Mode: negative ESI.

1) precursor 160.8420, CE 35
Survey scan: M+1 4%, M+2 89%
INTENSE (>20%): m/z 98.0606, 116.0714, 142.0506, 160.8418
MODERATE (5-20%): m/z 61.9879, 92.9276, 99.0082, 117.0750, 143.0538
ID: Not annotated. Observed at 50 s.

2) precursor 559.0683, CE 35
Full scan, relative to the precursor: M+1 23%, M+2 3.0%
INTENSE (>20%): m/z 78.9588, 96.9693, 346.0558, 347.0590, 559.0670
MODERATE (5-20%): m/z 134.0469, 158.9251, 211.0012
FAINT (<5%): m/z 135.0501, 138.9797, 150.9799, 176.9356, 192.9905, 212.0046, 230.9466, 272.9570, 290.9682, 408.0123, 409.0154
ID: Tentatively Adenosine 5'-diphosphoribose, Nc1ncnc2c1ncn2C1OC(COP(=O)(O)OP(=O)(O)OCC2OC(O)C(O)C2O)C(O)C1O or a related isomer (C15H23N5O14P2, [M-H]-). Likely class: Purine nucleotides. The selected precursor is its M+1 isotope peak. Observed at 52 s.

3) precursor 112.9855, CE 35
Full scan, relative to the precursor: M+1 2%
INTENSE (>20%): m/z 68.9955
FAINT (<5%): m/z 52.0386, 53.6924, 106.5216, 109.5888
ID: Likely Trifluoroacetic acid, O=C(O)C(F)(F)F (C2HF3O2, [M-H]-). Likely class: Carboxylic acids and derivatives. Observed at 52 s.
Candidates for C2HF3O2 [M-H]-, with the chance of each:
Trifluoroacetic acid, O=C(O)C(F)(F)F, p=77%
not listed, p=23%
Annotated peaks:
68.9955: CF3- (loss of CO2)

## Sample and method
Sample origin: Vibrio cholerae
Mass spectrometer: Thermo Fusion Orbitrap
Material: bacterial cells
Method: rp neg
Genotype: wild type
Strain: N16961 background
Sample: sample source: Bacterial origin
Study: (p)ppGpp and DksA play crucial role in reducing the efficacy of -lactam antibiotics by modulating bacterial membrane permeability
